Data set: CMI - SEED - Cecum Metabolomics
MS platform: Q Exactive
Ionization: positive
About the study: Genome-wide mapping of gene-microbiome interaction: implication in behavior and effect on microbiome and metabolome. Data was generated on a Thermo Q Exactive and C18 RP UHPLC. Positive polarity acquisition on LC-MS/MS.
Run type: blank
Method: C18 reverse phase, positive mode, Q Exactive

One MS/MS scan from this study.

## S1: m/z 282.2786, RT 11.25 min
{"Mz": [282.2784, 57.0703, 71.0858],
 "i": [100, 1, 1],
 "label": ["precursor", "C4H9+", "C5H11+"]}
Annotation: Ion formula probably C18H36NO+. A better scan would help confirm this. (p = 0.89)
